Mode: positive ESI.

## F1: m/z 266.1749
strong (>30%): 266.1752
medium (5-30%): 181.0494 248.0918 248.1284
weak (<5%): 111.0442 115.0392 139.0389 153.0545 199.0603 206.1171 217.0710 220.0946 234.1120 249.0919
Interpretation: Ion formula C15H24NO3+; adduct and structure open. A better scan would help confirm this. Observed at 150 s.

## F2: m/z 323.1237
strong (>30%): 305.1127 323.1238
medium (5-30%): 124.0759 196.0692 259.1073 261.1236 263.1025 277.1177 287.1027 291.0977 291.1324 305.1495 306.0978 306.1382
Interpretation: Ion formula C15H19N2O6+; adduct and structure open. Observed at 151 s.
Peak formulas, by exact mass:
m/z 124.0759 C7H10NO+
m/z 261.1236 C14H17N2O3+ (CH2O3 lost)
m/z 263.1025 C13H15N2O4+ (C2H4O2 lost)
m/z 287.1027 C15H15N2O4+ (2 H2O lost)
m/z 291.0977 C14H15N2O5+ (CH4O lost)
m/z 306.0978 C15H16NO6+ (NH3 lost)
m/z 323.1238 C15H19N2O6+ (precursor)

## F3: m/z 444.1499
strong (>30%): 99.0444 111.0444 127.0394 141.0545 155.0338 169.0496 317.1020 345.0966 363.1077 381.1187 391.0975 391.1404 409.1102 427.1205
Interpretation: Likely formula C19H22O11 ([M+NH4]+, ion C19H26NO11+). Observed at 152 s.
Peak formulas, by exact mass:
m/z 99.0444 C5H7O2+
m/z 111.0444 C6H7O2+
m/z 127.0394 C6H7O3+
m/z 141.0545 C7H9O3+
m/z 155.0338 C7H7O4+
m/z 169.0496 C8H9O4+
m/z 317.1020 C17H17O6+
m/z 345.0966 C18H17O7+ (CH9NO4 lost)
m/z 363.1077 C18H19O8+ (CH7NO3 lost)
m/z 381.1187 C18H21O9+ (CH5NO2 lost)

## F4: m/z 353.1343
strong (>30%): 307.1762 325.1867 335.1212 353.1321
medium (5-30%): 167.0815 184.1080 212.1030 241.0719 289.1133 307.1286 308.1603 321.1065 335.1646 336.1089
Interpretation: Ion formula C16H21N2O7+; adduct and structure open. A better scan would help confirm this. Observed at 152 s.

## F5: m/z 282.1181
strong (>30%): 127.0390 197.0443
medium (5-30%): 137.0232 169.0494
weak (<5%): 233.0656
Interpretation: Likely formula C10H16O8 ([M+NH4]+, ion C10H20NO8+). Observed at 153 s.
Peak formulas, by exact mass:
m/z 127.0390 C6H7O3+
m/z 137.0232 C7H5O3+
m/z 169.0494 C8H9O4+
m/z 197.0443 C9H9O5+ (CH11NO3 lost)

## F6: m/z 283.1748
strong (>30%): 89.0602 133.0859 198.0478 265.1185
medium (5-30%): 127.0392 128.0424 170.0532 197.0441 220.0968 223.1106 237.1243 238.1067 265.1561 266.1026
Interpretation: Small ions: 133.0859 C6H13O3+, 89.0602 C4H9O2+. Commonly read as 133.0859 (polyethylene glycol unit), 89.0602 (polyethylene glycol unit), though other structures fit. Observed at 153 s.

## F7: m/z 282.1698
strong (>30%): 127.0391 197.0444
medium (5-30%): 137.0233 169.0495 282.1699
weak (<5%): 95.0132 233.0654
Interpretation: Ion formula C15H24NO4+; adduct and structure open. A better scan would help confirm this. Much of the strong signal is not assigned to this ion. Observed at 157 s.

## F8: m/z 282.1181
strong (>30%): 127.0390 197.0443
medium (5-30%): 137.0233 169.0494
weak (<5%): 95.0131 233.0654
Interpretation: Likely formula C10H16O8 ([M+NH4]+, ion C10H20NO8+). Observed at 159 s.
Peak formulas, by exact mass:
m/z 127.0390 C6H7O3+
m/z 137.0233 C7H5O3+
m/z 169.0494 C8H9O4+
m/z 197.0443 C9H9O5+ (CH11NO3 lost)

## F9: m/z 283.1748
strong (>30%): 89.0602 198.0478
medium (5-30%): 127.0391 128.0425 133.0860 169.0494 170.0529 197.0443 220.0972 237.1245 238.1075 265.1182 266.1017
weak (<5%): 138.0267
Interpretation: Small ions: 133.0860 C6H13O3+, 89.0602 C4H9O2+. Commonly read as 133.0860 (polyethylene glycol unit), 89.0602 (polyethylene glycol unit), though other structures fit. Observed at 159 s.

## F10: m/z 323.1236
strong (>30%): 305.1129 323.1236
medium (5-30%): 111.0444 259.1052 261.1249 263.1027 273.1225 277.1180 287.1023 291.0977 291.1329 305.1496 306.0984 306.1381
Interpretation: Ion formula C15H19N2O6+; adduct and structure open. Observed at 160 s.
Peak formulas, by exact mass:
m/z 111.0444 C6H7O2+
m/z 259.1052 C11H17NO6+•
m/z 261.1249 C14H17N2O3+ (CH2O3 lost)
m/z 263.1027 C13H15N2O4+ (C2H4O2 lost)
m/z 277.1180 C14H17N2O4+ (CH2O2 lost)
m/z 291.0977 C14H15N2O5+ (CH4O lost)
m/z 306.0984 C15H16NO6+ (NH3 lost)
m/z 323.1236 C15H19N2O6+ (precursor)

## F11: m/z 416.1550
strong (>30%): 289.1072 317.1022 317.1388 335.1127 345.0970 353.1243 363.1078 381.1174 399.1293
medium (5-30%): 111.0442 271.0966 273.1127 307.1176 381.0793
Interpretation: Likely formula C18H22O10 ([M+NH4]+, ion C18H26NO10+). Observed at 162 s.
Peak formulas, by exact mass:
m/z 111.0442 C6H7O2+
m/z 271.0966 C16H15O4+
m/z 273.1127 C16H17O4+
m/z 289.1072 C16H17O5+
m/z 307.1176 C16H19O6+
m/z 317.1022 C17H17O6+ (CH9NO4 lost)
m/z 335.1127 C17H19O7+ (CH7NO3 lost)
m/z 345.0970 C18H17O7+ (H9NO3 lost)
m/z 353.1243 C17H21O8+ (CH5NO2 lost)
m/z 363.1078 C18H19O8+ (2 H2O + NH3 lost)
m/z 399.1293 C18H23O10+ (NH3 lost)

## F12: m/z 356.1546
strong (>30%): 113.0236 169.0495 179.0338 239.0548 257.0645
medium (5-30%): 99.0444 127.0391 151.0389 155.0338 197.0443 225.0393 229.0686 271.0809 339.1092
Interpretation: Likely calcium adduct ion: CaC13H32O6S+. Observed at 163 s.

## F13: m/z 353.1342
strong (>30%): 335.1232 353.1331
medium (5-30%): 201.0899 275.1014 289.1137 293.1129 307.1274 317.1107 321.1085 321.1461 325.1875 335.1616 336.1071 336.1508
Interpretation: Best ion formula, uncertain: C16H21N2O7+. Observed at 164 s.

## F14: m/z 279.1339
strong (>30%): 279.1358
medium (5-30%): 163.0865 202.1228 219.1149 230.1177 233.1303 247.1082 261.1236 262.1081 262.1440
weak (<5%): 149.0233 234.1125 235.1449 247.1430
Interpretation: Best ion formula, uncertain: C14H19N2O4+. A better scan would help confirm this. Observed at 167 s.
Peak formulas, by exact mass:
m/z 149.0233 C8H5O3+
m/z 163.0865 C9H11N2O+
m/z 202.1228 C13H16NO+ (CH3NO3 lost)
m/z 234.1125 C13H16NO3+ (CH3NO lost)
m/z 235.1449 C13H19N2O2+ (CO2 lost)
m/z 247.1082 C13H15N2O3+ (CH4O lost)
m/z 261.1236 C14H17N2O3+ (H2O lost)
m/z 262.1081 C14H16NO4+ (NH3 lost)
m/z 279.1358 C14H19N2O4+ (precursor)

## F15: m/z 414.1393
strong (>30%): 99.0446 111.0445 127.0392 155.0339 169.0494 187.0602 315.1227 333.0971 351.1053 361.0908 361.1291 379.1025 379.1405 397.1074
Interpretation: Likely formula C18H20O10 ([M+NH4]+, ion C18H24NO10+). Observed at 167 s.
Peak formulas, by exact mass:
m/z 99.0446 C5H7O2+
m/z 111.0445 C6H7O2+
m/z 127.0392 C6H7O3+
m/z 155.0339 C7H7O4+
m/z 169.0494 C8H9O4+
m/z 187.0602 C8H11O5+
m/z 333.0971 C17H17O7+ (CH7NO3 lost)
m/z 379.1025 C18H19O9+ (H2O + NH3 lost)

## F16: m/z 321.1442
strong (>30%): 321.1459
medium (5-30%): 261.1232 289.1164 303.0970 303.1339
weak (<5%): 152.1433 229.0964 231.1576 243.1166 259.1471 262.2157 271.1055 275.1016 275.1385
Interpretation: Ion formula C16H21N2O5+; adduct and structure open. A better scan would help confirm this. Observed at 168 s.

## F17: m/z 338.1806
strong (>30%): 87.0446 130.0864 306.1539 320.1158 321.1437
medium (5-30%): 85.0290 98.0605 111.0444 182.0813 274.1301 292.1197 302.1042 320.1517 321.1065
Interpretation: Best ion formula, uncertain: C14H28NO8+. The call may need more than this one scan. Observed at 168 s.

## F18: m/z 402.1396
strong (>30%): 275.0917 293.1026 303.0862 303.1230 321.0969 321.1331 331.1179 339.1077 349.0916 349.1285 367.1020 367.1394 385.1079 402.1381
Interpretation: Likely formula C17H20O10 ([M+NH4]+, ion C17H24NO10+). Observed at 169 s.
Peak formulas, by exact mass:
m/z 275.0917 C15H15O5+
m/z 293.1026 C15H17O6+
m/z 303.0862 C16H15O6+ (CH9NO4 lost)
m/z 321.0969 C16H17O7+ (CH7NO3 lost)
m/z 339.1077 C16H19O8+ (CH5NO2 lost)
m/z 349.0916 C17H17O8+ (2 H2O + NH3 lost)
m/z 402.1381 C17H24NO10+ (precursor)

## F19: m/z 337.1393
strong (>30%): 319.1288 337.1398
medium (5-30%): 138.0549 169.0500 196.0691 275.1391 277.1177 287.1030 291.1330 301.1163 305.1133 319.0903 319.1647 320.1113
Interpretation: Best ion formula, uncertain: C16H21N2O6+. Observed at 169 s.
Peak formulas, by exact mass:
m/z 138.0549 C7H8NO2+
m/z 169.0500 C8H9O4+
m/z 275.1391 C15H19N2O3+ (CH2O3 lost)
m/z 287.1030 C15H15N2O4+ (CH6O2 lost)
m/z 305.1133 C15H17N2O5+ (CH4O lost)
m/z 319.1288 C16H19N2O5+ (H2O lost)
m/z 337.1398 C16H21N2O6+ (precursor)

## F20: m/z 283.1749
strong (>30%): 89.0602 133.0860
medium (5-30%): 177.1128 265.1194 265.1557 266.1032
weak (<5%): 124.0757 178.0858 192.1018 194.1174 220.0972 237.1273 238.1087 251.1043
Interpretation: Formula candidates: C12H27O7+ (score 0.52, explains 39%). Top candidate: [M+H]+ of C12H26O7. Assuming C12H27O7+: fragment formulas: 177.1128 C8H17O4+, 133.0860 C6H13O3+, 89.0602 C4H9O2+. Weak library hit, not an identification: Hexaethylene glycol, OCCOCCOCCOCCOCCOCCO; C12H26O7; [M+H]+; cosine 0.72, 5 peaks. Observed at 171 s.

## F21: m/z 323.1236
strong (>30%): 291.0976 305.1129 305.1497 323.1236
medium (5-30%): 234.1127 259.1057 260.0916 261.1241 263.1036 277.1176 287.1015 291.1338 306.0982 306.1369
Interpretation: Best ion formula, uncertain: C15H19N2O6+. Observed at 173 s.
Peak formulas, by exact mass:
m/z 234.1127 C13H16NO3+ (C2H3NO3 lost)
m/z 259.1057 C11H17NO6+•
m/z 260.0916 C14H14NO4+ (CH5NO2 lost)
m/z 261.1241 C14H17N2O3+ (CH2O3 lost)
m/z 263.1036 C13H15N2O4+ (C2H4O2 lost)
m/z 291.0976 C14H15N2O5+ (CH4O lost)
m/z 305.1129 C15H17N2O5+ (H2O lost)
m/z 306.0982 C15H16NO6+ (NH3 lost)
m/z 323.1236 C15H19N2O6+ (precursor)

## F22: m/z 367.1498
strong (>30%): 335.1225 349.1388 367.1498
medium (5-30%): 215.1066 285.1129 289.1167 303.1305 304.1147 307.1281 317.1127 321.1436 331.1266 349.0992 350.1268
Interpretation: Ion formula C17H23N2O7+; adduct and structure open. A better scan would help confirm this. Observed at 173 s.

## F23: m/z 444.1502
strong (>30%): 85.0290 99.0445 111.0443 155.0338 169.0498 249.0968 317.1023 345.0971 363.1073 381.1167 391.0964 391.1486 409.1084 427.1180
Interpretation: Ion formula C19H26NO11+; adduct and structure open. Observed at 174 s.
Peak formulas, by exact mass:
m/z 85.0290 C4H5O2+
m/z 99.0445 C5H7O2+
m/z 111.0443 C6H7O2+
m/z 155.0338 C7H7O4+
m/z 169.0498 C8H9O4+
m/z 249.0968 C10H17O7+
m/z 317.1023 C17H17O6+
m/z 345.0971 C18H17O7+ (CH9NO4 lost)
m/z 363.1073 C18H19O8+ (CH7NO3 lost)
m/z 391.1486 C16H25NO10+•

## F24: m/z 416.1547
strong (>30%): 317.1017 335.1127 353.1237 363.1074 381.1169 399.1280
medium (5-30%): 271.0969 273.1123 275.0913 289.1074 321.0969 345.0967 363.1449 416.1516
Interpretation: Likely formula C18H22O10 ([M+NH4]+, ion C18H26NO10+). Observed at 175 s.
Peak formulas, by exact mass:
m/z 271.0969 C16H15O4+
m/z 273.1123 C16H17O4+
m/z 275.0913 C15H15O5+
m/z 289.1074 C16H17O5+
m/z 317.1017 C17H17O6+ (CH9NO4 lost)
m/z 321.0969 C16H17O7+ (C2H9NO3 lost)
m/z 335.1127 C17H19O7+ (CH7NO3 lost)
m/z 345.0967 C18H17O7+ (H9NO3 lost)
m/z 353.1237 C17H21O8+ (CH5NO2 lost)
m/z 363.1074 C18H19O8+ (2 H2O + NH3 lost)
m/z 416.1516 C18H26NO10+ (precursor)

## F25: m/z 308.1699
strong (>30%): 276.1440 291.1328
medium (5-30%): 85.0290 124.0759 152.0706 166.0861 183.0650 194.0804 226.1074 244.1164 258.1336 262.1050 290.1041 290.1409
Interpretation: Best ion formula, uncertain: C13H26NO7+. This ion alone may not settle the call. Observed at 175 s.
Peak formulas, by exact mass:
m/z 85.0290 C4H5O2+
m/z 124.0759 C7H10NO+
m/z 152.0706 C8H10NO2+
m/z 166.0861 C9H12NO2+
m/z 226.1074 C11H16NO4+ (C2H10O3 lost)
m/z 258.1336 C12H20NO5+ (CH6O2 lost)
m/z 276.1440 C12H22NO6+ (CH4O lost)

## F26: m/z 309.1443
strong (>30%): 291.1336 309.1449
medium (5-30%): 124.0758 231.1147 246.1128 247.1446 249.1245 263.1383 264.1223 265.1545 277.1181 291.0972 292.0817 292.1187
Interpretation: Ion formula C15H21N2O5+; adduct and structure open. Observed at 176 s.
Peak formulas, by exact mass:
m/z 124.0758 C7H10NO+
m/z 246.1128 C14H16NO3+ (CH5NO2 lost)
m/z 247.1446 C14H19N2O2+ (CH2O3 lost)
m/z 249.1245 C13H17N2O3+ (C2H4O2 lost)
m/z 265.1545 C14H21N2O3+ (CO2 lost)
m/z 277.1181 C14H17N2O4+ (CH4O lost)
m/z 292.1187 C15H18NO5+ (NH3 lost)
m/z 309.1449 C15H21N2O5+ (precursor)

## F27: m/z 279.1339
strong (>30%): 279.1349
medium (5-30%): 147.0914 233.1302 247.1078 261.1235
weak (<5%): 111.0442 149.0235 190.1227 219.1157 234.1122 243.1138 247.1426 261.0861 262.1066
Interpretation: Likely formula C14H18N2O4 ([M+H]+, ion C14H19N2O4+). Observed at 177 s.
Peak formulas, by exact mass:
m/z 111.0442 C6H7O2+
m/z 147.0914 C9H11N2+
m/z 149.0235 C8H5O3+
m/z 190.1227 C12H16NO+ (C2H3NO3 lost)
m/z 234.1122 C13H16NO3+ (CH3NO lost)
m/z 243.1138 C14H15N2O2+ (2 H2O lost)
m/z 247.1078 C13H15N2O3+ (CH4O lost)
m/z 261.1235 C14H17N2O3+ (H2O lost)
m/z 279.1349 C14H19N2O4+ (precursor)

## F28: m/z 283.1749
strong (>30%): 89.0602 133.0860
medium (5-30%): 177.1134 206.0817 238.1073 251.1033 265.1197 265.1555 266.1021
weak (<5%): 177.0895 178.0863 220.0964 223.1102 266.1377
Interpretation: Formula candidates: C12H27O7+ (score 0.60, explains 42%). Top candidate: [M+H]+ of C12H26O7. Assuming C12H27O7+: main product ions: 177.1134 C8H17O4+, 133.0860 C6H13O3+, 89.0602 C4H9O2+. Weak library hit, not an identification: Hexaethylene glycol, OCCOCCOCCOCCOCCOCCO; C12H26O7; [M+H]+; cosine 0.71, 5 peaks. Observed at 177 s.

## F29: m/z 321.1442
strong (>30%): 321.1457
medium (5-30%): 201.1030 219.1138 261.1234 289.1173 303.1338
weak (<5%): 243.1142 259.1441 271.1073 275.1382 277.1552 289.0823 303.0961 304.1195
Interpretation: Ion formula C16H21N2O5+; adduct and structure open. Observed at 178 s.
Peak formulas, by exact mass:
m/z 201.1030 C12H13N2O+
m/z 219.1138 C12H15N2O2+
m/z 243.1142 C14H15N2O2+ (C2H6O3 lost)
m/z 259.1441 C15H19N2O2+ (CH2O3 lost)
m/z 261.1234 C14H17N2O3+ (C2H4O2 lost)
m/z 277.1552 C15H21N2O3+ (CO2 lost)
m/z 303.1338 C16H19N2O4+ (H2O lost)
m/z 304.1195 C16H18NO5+ (NH3 lost)
m/z 321.1457 C16H21N2O5+ (precursor)

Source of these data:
Source given for the study: environmental samples
Acquired on: Q Exactive
Material: seawater dissolved organic matter
Extract: solid-phase extraction, PPL cartridge
Setting: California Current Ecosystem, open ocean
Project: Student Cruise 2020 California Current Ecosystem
